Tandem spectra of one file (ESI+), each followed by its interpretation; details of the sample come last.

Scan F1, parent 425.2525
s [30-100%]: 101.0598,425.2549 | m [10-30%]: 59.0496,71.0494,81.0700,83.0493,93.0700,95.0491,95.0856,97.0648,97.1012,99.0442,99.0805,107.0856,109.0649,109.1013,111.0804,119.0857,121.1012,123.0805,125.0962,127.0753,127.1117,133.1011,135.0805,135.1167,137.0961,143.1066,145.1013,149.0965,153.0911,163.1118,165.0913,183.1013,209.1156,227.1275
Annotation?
Low-mass fragments fit 149.0965 C10H13O+, 145.1013 C11H13+, 135.1167 C10H15+, 133.1011 C10H13+, 121.1012 C9H13+, 119.0857 C9H11+, 109.1013 C8H13+, 107.0856 C8H11+, 101.0598 C5H9O2+, 99.0805 C6H11O+, 99.0442 C5H7O2+, 97.1012 C7H13+, 95.0856 C7H11+, 93.0700 C7H9+, 83.0493 C5H7O+, 81.0700 C6H9+, 71.0494 C4H7O+, 59.0496 C3H7O+. No formula scored well. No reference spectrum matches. It comes off at 3.2 min.

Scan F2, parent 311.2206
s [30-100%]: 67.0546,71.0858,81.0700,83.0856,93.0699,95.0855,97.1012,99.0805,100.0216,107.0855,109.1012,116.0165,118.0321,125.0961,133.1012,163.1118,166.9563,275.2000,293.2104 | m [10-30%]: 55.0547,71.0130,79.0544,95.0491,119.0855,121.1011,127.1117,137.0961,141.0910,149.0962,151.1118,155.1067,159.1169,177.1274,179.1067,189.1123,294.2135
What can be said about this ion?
Ion formula probably C18H31O4+. (p = 0.59). It comes off at 3.2 min.
Fragment ions: m/z 55.0547 C4H7+ | m/z 67.0546 C5H7+ | m/z 71.0130 C3H3O2+ | m/z 71.0858 C5H11+ | m/z 79.0544 C6H7+ | m/z 81.0700 C6H9+ | m/z 83.0856 C6H11+ | m/z 93.0699 C7H9+ | m/z 95.0491 C6H7O+ | m/z 95.0855 C7H11+ | m/z 97.1012 C7H13+ | m/z 99.0805 C6H11O+ | m/z 107.0855 C8H11+ | m/z 109.1012 C8H13+ | m/z 119.0855 C9H11+ | m/z 121.1011 C9H13+ | m/z 125.0961 C8H13O+ | m/z 127.1117 C8H15O+ | m/z 133.1012 C10H13+ | m/z 137.0961 C9H13O+ | m/z 141.0910 C8H13O2+ | m/z 149.0962 C10H13O+ | m/z 151.1118 C10H15O+ | m/z 155.1067 C9H15O2+ | m/z 159.1169 C12H15+ | m/z 163.1118 C11H15O+ | m/z 177.1274 C12H17O+ | m/z 179.1067 C11H15O2+ | m/z 189.1123 C9H17O4+ | m/z 275.2000 C18H27O2+ loss of 2 H2O | m/z 293.2104 C18H29O3+ loss of H2O

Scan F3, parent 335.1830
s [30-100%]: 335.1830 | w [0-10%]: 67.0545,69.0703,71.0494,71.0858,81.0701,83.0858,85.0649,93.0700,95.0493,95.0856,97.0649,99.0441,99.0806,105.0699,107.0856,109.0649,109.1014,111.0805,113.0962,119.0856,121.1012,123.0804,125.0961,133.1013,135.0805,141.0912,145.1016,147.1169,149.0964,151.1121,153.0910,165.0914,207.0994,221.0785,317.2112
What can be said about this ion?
C17H28NaO5+; most likely C17H28O5 as [M+Na]+. No structure assigned. This scan alone may not settle the call. (p = 0.74). It comes off at 3.1 min.
Fragment ions: m/z 67.0545 C5H7+ | m/z 69.0703 C5H9+ | m/z 71.0494 C4H7O+ | m/z 71.0858 C5H11+ | m/z 81.0701 C6H9+ | m/z 83.0858 C6H11+ | m/z 85.0649 C5H9O+ | m/z 93.0700 C7H9+ | m/z 95.0493 C6H7O+ | m/z 95.0856 C7H11+ | m/z 97.0649 C6H9O+ | m/z 99.0441 C5H7O2+ | m/z 99.0806 C6H11O+ | m/z 105.0699 C8H9+ | m/z 107.0856 C8H11+ | m/z 109.0649 C7H9O+ | m/z 109.1014 C8H13+ | m/z 111.0805 C7H11O+ | m/z 113.0962 C7H13O+ | m/z 119.0856 C9H11+ | m/z 121.1012 C9H13+ | m/z 125.0961 C8H13O+ | m/z 133.1013 C10H13+ | m/z 135.0805 C9H11O+ | m/z 141.0912 C8H13O2+ | m/z 145.1016 C11H13+ | m/z 147.1169 C11H15+ | m/z 149.0964 C10H13O+ | m/z 151.1121 C10H15O+ | m/z 153.0910 C9H13O2+ | m/z 165.0914 C10H13O2+ | m/z 207.0994 C10H16NaO3+ | m/z 221.0785 C10H14NaO4+ | m/z 335.1830 precursor

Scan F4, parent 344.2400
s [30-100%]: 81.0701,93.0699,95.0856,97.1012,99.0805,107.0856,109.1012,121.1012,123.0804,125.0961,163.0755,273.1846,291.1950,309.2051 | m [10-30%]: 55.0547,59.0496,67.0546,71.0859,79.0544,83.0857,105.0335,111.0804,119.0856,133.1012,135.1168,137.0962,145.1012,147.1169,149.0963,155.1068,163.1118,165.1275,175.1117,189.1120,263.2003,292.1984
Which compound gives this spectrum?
Low-mass fragments fit 147.1169 C11H15+, 145.1012 C11H13+, 137.0962 C9H13O+, 135.1168 C10H15+, 133.1012 C10H13+, 121.1012 C9H13+, 119.0856 C9H11+, 109.1012 C8H13+, 107.0856 C8H11+, 97.1012 C7H13+, 95.0856 C7H11+, 93.0699 C7H9+, 83.0857 C6H11+, 81.0701 C6H9+, 79.0544 C6H7+, 71.0859 C5H11+, 67.0546 C5H7+, 59.0496 C3H7O+, 55.0547 C4H7+. No formula scored well. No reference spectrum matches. It comes off at 3.2 min.

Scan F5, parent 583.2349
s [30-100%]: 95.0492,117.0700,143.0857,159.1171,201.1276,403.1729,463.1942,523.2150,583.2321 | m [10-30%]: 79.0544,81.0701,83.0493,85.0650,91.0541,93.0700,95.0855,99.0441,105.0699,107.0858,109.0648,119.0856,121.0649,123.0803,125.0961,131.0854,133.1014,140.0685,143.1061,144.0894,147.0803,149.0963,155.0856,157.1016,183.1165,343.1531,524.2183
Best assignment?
Losses from the precursor: C2H4O2 to 523.2150, C6H12O6 to 403.1729. Candidate ion formulas, none certain: C23H39N2O15+ 0.61. If C23H39N2O15+: peaks explained: 523.2150 C21H35N2O13+, 463.1942 C19H31N2O11+, 403.1729 C17H27N2O9+, 343.1531 C20H23O5+, 201.1276 C14H17O+, 183.1165 C14H15+, 159.1171 C12H15+, 157.1016 C12H13+, 155.0856 C12H11+, 149.0963 C10H13O+, 147.0803 C10H11O+, 143.1061 C8H15O2+, 143.0857 C11H11+, 133.1014 C10H13+, 131.0854 C10H11+, 125.0961 C8H13O+, 121.0649 C8H9O+, 119.0856 C9H11+, 117.0700 C9H9+, 109.0648 C7H9O+, 107.0858 C8H11+, 105.0699 C8H9+, 99.0441 C5H7O2+, 95.0855 C7H11+, 95.0492 C6H7O+, 93.0700 C7H9+, 91.0541 C7H7+, 85.0650 C5H9O+, 83.0493 C5H7O+, 81.0701 C6H9+, 79.0544 C6H7+. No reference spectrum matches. It comes off at 3.2 min.

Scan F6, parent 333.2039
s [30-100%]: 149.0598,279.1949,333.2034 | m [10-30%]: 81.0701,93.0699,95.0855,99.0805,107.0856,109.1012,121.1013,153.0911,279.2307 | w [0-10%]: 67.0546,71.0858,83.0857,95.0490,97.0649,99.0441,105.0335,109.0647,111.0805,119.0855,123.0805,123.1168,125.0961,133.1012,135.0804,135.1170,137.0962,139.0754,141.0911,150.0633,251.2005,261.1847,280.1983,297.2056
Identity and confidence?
Ion formula probably C18H30NaO4+. Another ion of the same compound would help confirm this. (p = 0.88). It comes off at 3.2 min.
Fragment ions: m/z 67.0546 C5H7+ | m/z 71.0858 C5H11+ | m/z 81.0701 C6H9+ | m/z 83.0857 C6H11+ | m/z 93.0699 C7H9+ | m/z 95.0490 C6H7O+ | m/z 95.0855 C7H11+ | m/z 97.0649 C6H9O+ | m/z 99.0441 C5H7O2+ | m/z 99.0805 C6H11O+ | m/z 105.0335 C7H5O+ | m/z 107.0856 C8H11+ | m/z 109.0647 C7H9O+ | m/z 109.1012 C8H13+ | m/z 111.0805 C7H11O+ | m/z 119.0855 C9H11+ | m/z 121.1013 C9H13+ | m/z 123.1168 C9H15+ | m/z 125.0961 C8H13O+ | m/z 133.1012 C10H13+ | m/z 135.0804 C9H11O+ | m/z 135.1170 C10H15+ | m/z 137.0962 C9H13O+ | m/z 139.0754 C8H11O2+ | m/z 141.0911 C8H13O2+ | m/z 149.0598 C9H9O2+ | m/z 153.0911 C9H13O2+ | m/z 251.2005 C16H27O2+ loss of C2H3NaO2 | m/z 261.1847 C17H25O2+ loss of CH5NaO2 | m/z 279.1949 C17H27O3+ loss of CH3NaO | m/z 297.2056 C17H29O4+ loss of CHNa | m/z 333.2034 precursor

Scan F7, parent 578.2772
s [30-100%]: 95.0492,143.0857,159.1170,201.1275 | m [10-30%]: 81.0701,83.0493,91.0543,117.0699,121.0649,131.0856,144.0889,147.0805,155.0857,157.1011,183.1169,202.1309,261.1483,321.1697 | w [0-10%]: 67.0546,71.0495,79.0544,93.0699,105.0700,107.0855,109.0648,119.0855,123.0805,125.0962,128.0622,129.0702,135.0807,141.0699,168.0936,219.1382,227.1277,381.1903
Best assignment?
C26H44NO13+; most likely C26H40O13 as [M+NH4]+. No structure assigned. (p = 0.88). It comes off at 3.2 min.
Fragment ions: m/z 67.0546 C5H7+ | m/z 71.0495 C4H7O+ | m/z 79.0544 C6H7+ | m/z 81.0701 C6H9+ | m/z 83.0493 C5H7O+ | m/z 91.0543 C7H7+ | m/z 93.0699 C7H9+ | m/z 95.0492 C6H7O+ | m/z 105.0700 C8H9+ | m/z 107.0855 C8H11+ | m/z 109.0648 C7H9O+ | m/z 117.0699 C9H9+ | m/z 119.0855 C9H11+ | m/z 121.0649 C8H9O+ | m/z 125.0962 C8H13O+ | m/z 129.0702 C10H9+ | m/z 131.0856 C10H11+ | m/z 135.0807 C9H11O+ | m/z 141.0699 C11H9+ | m/z 143.0857 C11H11+ | m/z 147.0805 C10H11O+ | m/z 155.0857 C12H11+ | m/z 157.1011 C12H13+ | m/z 159.1170 C12H15+ | m/z 183.1169 C14H15+ | m/z 201.1275 C14H17O+ | m/z 219.1382 C14H19O2+ | m/z 227.1277 C12H19O4+ | m/z 261.1483 C16H21O3+ | m/z 321.1697 C18H25O5+ | m/z 381.1903 C20H29O7+

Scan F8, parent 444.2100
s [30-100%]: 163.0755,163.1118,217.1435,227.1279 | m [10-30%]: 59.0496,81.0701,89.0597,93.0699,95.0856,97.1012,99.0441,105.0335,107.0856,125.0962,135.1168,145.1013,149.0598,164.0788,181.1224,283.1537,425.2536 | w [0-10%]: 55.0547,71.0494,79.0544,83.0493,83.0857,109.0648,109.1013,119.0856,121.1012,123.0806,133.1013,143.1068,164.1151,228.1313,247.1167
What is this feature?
Low-mass fragments fit 145.1013 C11H13+, 143.1068 C8H15O2+, 135.1168 C10H15+, 133.1013 C10H13+, 121.1012 C9H13+, 119.0856 C9H11+, 109.1013 C8H13+, 107.0856 C8H11+, 97.1012 C7H13+, 95.0856 C7H11+, 93.0699 C7H9+, 89.0597 C4H9O2+, 83.0857 C6H11+, 83.0493 C5H7O+, 81.0701 C6H9+, 79.0544 C6H7+, 71.0494 C4H7O+, 59.0496 C3H7O+, 55.0547 C4H7+. No formula scored well. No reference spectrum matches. It comes off at 3.2 min.

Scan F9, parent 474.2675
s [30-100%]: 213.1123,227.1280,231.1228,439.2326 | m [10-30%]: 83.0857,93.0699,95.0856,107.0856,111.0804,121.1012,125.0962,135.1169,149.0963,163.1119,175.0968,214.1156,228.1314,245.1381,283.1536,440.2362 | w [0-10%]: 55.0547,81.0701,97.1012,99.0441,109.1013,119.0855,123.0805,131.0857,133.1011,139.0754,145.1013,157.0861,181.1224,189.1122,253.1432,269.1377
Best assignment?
Losses from the precursor: H2O + NH3 to 439.2326. Low-mass fragments fit 163.1119 C11H15O+, 157.0861 C8H13O3+, 149.0963 C10H13O+, 145.1013 C11H13+, 135.1169 C10H15+, 133.1011 C10H13+, 131.0857 C10H11+, 121.1012 C9H13+, 119.0855 C9H11+, 109.1013 C8H13+, 107.0856 C8H11+, 97.1012 C7H13+, 95.0856 C7H11+, 93.0699 C7H9+, 83.0857 C6H11+, 81.0701 C6H9+, 55.0547 C4H7+. Candidate ion formulas, none certain: C23H40NO9+ 0.10. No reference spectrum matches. It comes off at 3.2 min.

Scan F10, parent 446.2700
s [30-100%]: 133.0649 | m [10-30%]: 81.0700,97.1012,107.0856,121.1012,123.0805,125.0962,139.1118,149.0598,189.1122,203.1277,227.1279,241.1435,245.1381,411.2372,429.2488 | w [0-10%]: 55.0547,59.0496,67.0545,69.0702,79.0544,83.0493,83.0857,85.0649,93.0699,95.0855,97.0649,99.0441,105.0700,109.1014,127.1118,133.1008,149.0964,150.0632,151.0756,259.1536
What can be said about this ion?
Low-mass fragments fit 121.1012 C9H13+, 109.1014 C8H13+, 107.0856 C8H11+, 99.0441 C5H7O2+, 97.1012 C7H13+, 95.0855 C7H11+, 93.0699 C7H9+, 83.0857 C6H11+, 83.0493 C5H7O+, 81.0700 C6H9+, 69.0702 C5H9+, 59.0496 C3H7O+, 55.0547 C4H7+. No formula scored well. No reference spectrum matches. It comes off at 3.2 min.

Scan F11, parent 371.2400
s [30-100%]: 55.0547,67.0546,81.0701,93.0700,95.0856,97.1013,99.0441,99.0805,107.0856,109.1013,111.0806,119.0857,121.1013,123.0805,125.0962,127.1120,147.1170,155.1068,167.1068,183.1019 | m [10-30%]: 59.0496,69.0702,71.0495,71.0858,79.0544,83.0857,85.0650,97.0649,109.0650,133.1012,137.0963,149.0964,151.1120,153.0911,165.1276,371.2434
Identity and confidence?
Low-mass fragments fit 165.1276 C11H17O+, 151.1120 C10H15O+, 149.0964 C10H13O+, 147.1170 C11H15+, 137.0963 C9H13O+, 133.1012 C10H13+, 127.1120 C8H15O+, 125.0962 C8H13O+, 121.1013 C9H13+, 119.0857 C9H11+, 111.0806 C7H11O+, 109.1013 C8H13+, 109.0650 C7H9O+, 107.0856 C8H11+, 99.0805 C6H11O+, 99.0441 C5H7O2+, 97.1013 C7H13+, 97.0649 C6H9O+, 95.0856 C7H11+, 93.0700 C7H9+, 85.0650 C5H9O+, 83.0857 C6H11+, 81.0701 C6H9+, 79.0544 C6H7+, 71.0858 C5H11+, 71.0495 C4H7O+, 69.0702 C5H9+, 67.0546 C5H7+, 59.0496 C3H7O+, 55.0547 C4H7+. Candidate ion formulas, none certain: C18H36NaO6+ 0.32. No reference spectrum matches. It comes off at 3.1 min.

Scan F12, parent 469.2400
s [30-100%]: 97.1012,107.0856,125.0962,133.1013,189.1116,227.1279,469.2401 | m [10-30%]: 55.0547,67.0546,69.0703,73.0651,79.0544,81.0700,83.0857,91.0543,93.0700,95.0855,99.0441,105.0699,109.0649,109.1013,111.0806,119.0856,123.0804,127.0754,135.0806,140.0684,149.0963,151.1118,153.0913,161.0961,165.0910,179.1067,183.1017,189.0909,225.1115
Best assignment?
Ion formula probably C22H38NaO9+. It comes off at 3.2 min.
Fragment ions: m/z 55.0547 C4H7+ | m/z 67.0546 C5H7+ | m/z 69.0703 C5H9+ | m/z 73.0651 C4H9O+ | m/z 79.0544 C6H7+ | m/z 81.0700 C6H9+ | m/z 83.0857 C6H11+ | m/z 91.0543 C7H7+ | m/z 93.0700 C7H9+ | m/z 95.0855 C7H11+ | m/z 97.1012 C7H13+ | m/z 99.0441 C5H7O2+ | m/z 105.0699 C8H9+ | m/z 107.0856 C8H11+ | m/z 109.0649 C7H9O+ | m/z 109.1013 C8H13+ | m/z 111.0806 C7H11O+ | m/z 119.0856 C9H11+ | m/z 125.0962 C8H13O+ | m/z 127.0754 C7H11O2+ | m/z 133.1013 C10H13+ | m/z 135.0806 C9H11O+ | m/z 149.0963 C10H13O+ | m/z 151.1118 C10H15O+ | m/z 153.0913 C9H13O2+ | m/z 161.0961 C11H13O+ | m/z 165.0910 C10H13O2+ | m/z 179.1067 C11H15O2+ | m/z 183.1017 C10H15O3+ | m/z 189.0909 C12H13O2+ | m/z 189.1116 C9H17O4+ | m/z 225.1115 C12H17O4+ | m/z 227.1279 C12H19O4+ | m/z 469.2401 precursor

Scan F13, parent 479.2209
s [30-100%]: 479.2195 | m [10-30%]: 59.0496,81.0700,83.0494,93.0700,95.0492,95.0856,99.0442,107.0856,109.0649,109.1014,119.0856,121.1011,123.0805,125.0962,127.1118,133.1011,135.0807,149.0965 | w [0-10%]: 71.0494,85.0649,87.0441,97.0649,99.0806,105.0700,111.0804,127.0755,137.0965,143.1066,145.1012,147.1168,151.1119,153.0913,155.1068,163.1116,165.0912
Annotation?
Candidate ion formulas, none certain: C32H31O4+ 0.66. If C32H31O4+: fragment formulas: 165.0912 C10H13O2+, 163.1116 C11H15O+, 155.1068 C9H15O2+, 153.0913 C9H13O2+, 151.1119 C10H15O+, 149.0965 C10H13O+, 147.1168 C11H15+, 145.1012 C11H13+, 143.1066 C8H15O2+, 137.0965 C9H13O+, 135.0807 C9H11O+, 133.1011 C10H13+, 127.1118 C8H15O+, 127.0755 C7H11O2+, 125.0962 C8H13O+, 121.1011 C9H13+, 119.0856 C9H11+, 111.0804 C7H11O+, 109.1014 C8H13+, 109.0649 C7H9O+, 107.0856 C8H11+, 105.0700 C8H9+, 99.0806 C6H11O+, 99.0442 C5H7O2+, 97.0649 C6H9O+, 95.0856 C7H11+, 95.0492 C6H7O+, 93.0700 C7H9+, 87.0441 C4H7O2+, 85.0649 C5H9O+, 83.0494 C5H7O+, 81.0700 C6H9+, 71.0494 C4H7O+, 59.0496 C3H7O+. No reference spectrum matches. It comes off at 3.2 min.

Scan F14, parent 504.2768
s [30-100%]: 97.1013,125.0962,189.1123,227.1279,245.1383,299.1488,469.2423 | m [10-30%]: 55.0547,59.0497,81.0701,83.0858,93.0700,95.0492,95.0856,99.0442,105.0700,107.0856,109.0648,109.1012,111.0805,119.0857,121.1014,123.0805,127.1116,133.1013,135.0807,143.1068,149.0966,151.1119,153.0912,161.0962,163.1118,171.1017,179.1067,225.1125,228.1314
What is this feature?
Ion formula probably C24H42NO10+. This scan alone may not settle the call. (p = 0.52). It comes off at 3.1 min.
Fragment ions: m/z 55.0547 C4H7+ | m/z 59.0497 C3H7O+ | m/z 81.0701 C6H9+ | m/z 83.0858 C6H11+ | m/z 93.0700 C7H9+ | m/z 95.0492 C6H7O+ | m/z 95.0856 C7H11+ | m/z 97.1013 C7H13+ | m/z 99.0442 C5H7O2+ | m/z 105.0700 C8H9+ | m/z 107.0856 C8H11+ | m/z 109.0648 C7H9O+ | m/z 109.1012 C8H13+ | m/z 111.0805 C7H11O+ | m/z 119.0857 C9H11+ | m/z 121.1014 C9H13+ | m/z 125.0962 C8H13O+ | m/z 127.1116 C8H15O+ | m/z 133.1013 C10H13+ | m/z 135.0807 C9H11O+ | m/z 143.1068 C8H15O2+ | m/z 149.0966 C10H13O+ | m/z 151.1119 C10H15O+ | m/z 153.0912 C9H13O2+ | m/z 161.0962 C11H13O+ | m/z 163.1118 C11H15O+ | m/z 171.1017 C9H15O3+ | m/z 179.1067 C11H15O2+ | m/z 189.1123 C9H17O4+ | m/z 225.1125 C12H17O4+ | m/z 227.1279 C12H19O4+ | m/z 245.1383 C12H21O5+ | m/z 299.1488 C15H23O6+ | m/z 469.2423 C24H37O9+ loss of H2O + NH3

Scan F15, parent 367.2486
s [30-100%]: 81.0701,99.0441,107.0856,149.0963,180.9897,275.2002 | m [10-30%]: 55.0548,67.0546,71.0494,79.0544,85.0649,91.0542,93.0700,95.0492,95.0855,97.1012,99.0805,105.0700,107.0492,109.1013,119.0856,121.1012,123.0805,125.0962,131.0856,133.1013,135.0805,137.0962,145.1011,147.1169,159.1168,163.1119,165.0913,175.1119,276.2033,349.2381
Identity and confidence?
A weak lead: MG 18:4;O, C21H34O5, [M+H]+. (p = 0.68). It comes off at 3.2 min.
Fragment ions: m/z 55.0548 C4H7+ | m/z 67.0546 C5H7+ | m/z 71.0494 C4H7O+ | m/z 79.0544 C6H7+ | m/z 81.0701 C6H9+ | m/z 85.0649 C5H9O+ | m/z 91.0542 C7H7+ | m/z 93.0700 C7H9+ | m/z 95.0492 C6H7O+ | m/z 95.0855 C7H11+ | m/z 97.1012 C7H13+ | m/z 99.0441 C5H7O2+ | m/z 99.0805 C6H11O+ | m/z 105.0700 C8H9+ | m/z 107.0492 C7H7O+ | m/z 107.0856 C8H11+ | m/z 109.1013 C8H13+ | m/z 119.0856 C9H11+ | m/z 121.1012 C9H13+ | m/z 125.0962 C8H13O+ | m/z 131.0856 C10H11+ | m/z 133.1013 C10H13+ | m/z 135.0805 C9H11O+ | m/z 137.0962 C9H13O+ | m/z 145.1011 C11H13+ | m/z 147.1169 C11H15+ | m/z 149.0963 C10H13O+ | m/z 159.1168 C12H15+ | m/z 163.1119 C11H15O+ | m/z 165.0913 C10H13O2+ | m/z 175.1119 C12H15O+ | m/z 275.2002 C18H27O2+ loss of C3H8O3 | m/z 349.2381 C21H33O4+ loss of H2O

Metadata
Source: Homo sapiens
Mass spectrometer: Q Exactive
Time: day 1
Extract: ethanol-water (9:1)
Method: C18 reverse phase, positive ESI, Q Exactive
Material: oral cavity swab
